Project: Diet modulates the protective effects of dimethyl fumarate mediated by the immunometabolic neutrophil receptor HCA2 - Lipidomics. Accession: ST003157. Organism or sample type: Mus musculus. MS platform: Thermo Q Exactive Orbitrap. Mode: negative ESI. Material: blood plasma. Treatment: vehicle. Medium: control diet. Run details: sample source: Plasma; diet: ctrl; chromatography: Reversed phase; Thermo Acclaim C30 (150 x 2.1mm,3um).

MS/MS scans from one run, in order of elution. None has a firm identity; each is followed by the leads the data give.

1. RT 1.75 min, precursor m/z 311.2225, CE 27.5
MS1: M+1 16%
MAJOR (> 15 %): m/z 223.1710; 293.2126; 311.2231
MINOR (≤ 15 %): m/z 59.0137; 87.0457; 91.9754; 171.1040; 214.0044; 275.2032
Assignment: C18H31O4-; most likely C18H32O4 as [M-H]-. No structure assigned. Class: Fatty Acyls.
Annotated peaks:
  59.0137 C2H3O2-
  87.0457 C4H7O2-
  171.1040 C9H15O3-
  223.1710 C14H23O2- loss of C4H8O2
  275.2032 C18H27O2- loss of 2 H2O
  293.2126 C18H29O3- loss of H2O
  311.2231 C18H31O4- precursor

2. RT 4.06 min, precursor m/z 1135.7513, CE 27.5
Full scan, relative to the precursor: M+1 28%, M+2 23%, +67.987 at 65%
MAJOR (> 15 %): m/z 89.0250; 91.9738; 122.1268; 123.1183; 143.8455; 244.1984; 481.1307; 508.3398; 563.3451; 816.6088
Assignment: Fragments with one fitting formula: 123.1183 C9H15-, 89.0250 C3H5O3-. Possible markers: 89.0250 (lactate).

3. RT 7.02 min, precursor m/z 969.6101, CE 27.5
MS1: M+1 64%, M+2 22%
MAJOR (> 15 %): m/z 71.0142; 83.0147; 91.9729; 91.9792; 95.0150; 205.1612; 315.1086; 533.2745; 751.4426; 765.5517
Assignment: Fragments with one fitting formula: 95.0150 C5H3O2-, 83.0147 C4H3O2-, 71.0142 C3H3O2-.
